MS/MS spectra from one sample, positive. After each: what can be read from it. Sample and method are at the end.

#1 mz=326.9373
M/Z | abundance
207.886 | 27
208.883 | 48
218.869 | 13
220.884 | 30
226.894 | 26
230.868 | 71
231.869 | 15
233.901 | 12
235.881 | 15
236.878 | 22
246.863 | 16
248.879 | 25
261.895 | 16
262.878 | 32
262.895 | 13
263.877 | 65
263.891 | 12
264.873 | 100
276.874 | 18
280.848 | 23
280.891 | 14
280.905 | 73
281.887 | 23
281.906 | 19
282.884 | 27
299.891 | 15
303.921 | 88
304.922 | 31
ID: Likely inorganic or metal-containing ion. Estimated probability 0.80. Eluted at 8.3 min.

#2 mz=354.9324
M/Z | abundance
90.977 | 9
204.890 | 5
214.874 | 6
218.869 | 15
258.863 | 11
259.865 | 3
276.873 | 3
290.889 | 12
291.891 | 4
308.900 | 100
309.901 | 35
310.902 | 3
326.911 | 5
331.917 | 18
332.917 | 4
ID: Likely inorganic or metal-containing ion. Estimated probability 0.80. Eluted at 8.3 min.

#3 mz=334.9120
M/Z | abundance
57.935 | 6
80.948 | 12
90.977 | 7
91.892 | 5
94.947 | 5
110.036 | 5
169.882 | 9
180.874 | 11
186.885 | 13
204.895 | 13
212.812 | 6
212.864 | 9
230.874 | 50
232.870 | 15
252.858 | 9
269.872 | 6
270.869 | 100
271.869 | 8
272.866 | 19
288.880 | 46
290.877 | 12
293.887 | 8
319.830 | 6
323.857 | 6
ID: Likely inorganic or metal-containing ion. Estimated probability 0.80. Eluted at 8.4 min.

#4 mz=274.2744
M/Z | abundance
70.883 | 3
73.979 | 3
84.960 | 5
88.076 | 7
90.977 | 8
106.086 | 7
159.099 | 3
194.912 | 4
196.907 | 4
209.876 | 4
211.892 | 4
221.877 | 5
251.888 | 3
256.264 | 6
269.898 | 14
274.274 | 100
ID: Ion formula C16H36NO2+; adduct and structure open. Eluted at 8.3 min.

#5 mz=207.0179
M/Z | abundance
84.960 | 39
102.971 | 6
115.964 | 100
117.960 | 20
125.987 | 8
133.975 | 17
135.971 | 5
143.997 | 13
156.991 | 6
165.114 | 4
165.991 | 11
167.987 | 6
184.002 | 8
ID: Likely inorganic or metal-containing ion. Estimated probability 0.80. Eluted at 8.3 min.

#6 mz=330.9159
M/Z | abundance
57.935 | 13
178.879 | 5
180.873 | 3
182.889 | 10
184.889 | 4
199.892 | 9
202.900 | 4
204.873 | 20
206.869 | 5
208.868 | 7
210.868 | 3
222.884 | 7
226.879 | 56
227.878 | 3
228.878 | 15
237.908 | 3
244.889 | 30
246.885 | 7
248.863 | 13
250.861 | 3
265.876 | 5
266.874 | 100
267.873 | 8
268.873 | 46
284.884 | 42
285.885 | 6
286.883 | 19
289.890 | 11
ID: Likely inorganic or metal-containing ion. Estimated probability 0.80. Eluted at 8.4 min.

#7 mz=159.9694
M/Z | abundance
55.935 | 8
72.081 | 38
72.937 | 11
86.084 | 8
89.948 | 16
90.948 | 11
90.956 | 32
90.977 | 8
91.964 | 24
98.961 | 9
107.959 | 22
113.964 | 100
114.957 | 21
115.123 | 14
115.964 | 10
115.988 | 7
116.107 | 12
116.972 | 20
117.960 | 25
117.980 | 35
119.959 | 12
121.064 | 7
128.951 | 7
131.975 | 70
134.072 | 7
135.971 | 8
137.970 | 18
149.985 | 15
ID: Likely inorganic or metal-containing ion. Estimated probability 0.65. Eluted at 8.3 min.

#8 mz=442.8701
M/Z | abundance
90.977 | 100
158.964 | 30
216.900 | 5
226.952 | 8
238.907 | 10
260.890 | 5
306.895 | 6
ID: Likely inorganic or metal-containing ion. Estimated probability 0.80. Eluted at 8.3 min.

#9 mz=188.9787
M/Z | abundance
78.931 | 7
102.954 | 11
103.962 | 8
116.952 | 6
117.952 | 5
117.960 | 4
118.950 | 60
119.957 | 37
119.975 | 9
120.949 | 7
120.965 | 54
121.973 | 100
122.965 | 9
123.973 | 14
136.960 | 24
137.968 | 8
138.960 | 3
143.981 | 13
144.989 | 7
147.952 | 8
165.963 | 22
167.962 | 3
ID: Likely inorganic or metal-containing ion. Estimated probability 0.80. Eluted at 8.3 min.

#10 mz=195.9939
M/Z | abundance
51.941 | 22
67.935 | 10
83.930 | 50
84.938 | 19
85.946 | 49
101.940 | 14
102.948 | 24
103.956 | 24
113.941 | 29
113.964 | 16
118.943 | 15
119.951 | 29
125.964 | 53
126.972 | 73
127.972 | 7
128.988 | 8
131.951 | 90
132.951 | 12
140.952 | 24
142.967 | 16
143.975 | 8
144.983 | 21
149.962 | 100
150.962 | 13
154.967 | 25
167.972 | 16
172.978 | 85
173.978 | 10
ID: Likely inorganic or metal-containing ion. Estimated probability 0.80. Eluted at 8.3 min.

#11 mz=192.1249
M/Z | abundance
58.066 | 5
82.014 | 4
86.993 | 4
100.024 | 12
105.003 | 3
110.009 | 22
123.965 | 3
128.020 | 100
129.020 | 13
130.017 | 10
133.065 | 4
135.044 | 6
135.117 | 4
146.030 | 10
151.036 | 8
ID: Ion formula C9H14N5+; adduct and structure open. This scan alone may not settle the call. Much of the strong signal is not assigned to this ion. Eluted at 8.4 min.

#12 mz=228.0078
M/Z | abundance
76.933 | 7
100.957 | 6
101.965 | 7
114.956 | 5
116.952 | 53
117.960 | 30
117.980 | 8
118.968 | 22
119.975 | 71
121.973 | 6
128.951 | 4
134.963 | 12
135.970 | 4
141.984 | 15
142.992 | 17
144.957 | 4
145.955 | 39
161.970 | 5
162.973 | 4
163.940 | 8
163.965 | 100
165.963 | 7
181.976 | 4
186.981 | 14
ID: Likely inorganic or metal-containing ion. Estimated probability 0.80. Eluted at 8.4 min.

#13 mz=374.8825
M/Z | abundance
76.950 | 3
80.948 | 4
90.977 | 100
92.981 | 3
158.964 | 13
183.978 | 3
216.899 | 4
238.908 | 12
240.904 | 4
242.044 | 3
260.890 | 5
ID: Likely inorganic or metal-containing ion. Estimated probability 0.80. Eluted at 8.3 min.

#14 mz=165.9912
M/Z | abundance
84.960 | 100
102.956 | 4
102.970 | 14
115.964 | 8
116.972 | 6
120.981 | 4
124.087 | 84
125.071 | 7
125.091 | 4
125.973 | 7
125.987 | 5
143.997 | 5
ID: Likely inorganic or metal-containing ion. This scan alone may not settle the call. Estimated probability 0.78. Eluted at 8.3 min.

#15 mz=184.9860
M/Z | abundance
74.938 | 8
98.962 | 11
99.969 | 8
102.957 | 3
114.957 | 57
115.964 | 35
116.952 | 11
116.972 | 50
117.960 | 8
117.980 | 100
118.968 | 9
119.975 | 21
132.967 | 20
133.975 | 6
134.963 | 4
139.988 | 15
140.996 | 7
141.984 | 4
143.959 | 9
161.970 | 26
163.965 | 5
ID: Likely inorganic or metal-containing ion. Estimated probability 0.80. Eluted at 8.3 min.

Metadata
Instrument: Q Exactive
Study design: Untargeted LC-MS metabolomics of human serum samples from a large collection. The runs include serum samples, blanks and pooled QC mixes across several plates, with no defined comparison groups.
Sample: run type: blank
Study: U19 T1000 Serum Untargeted Metabolomics
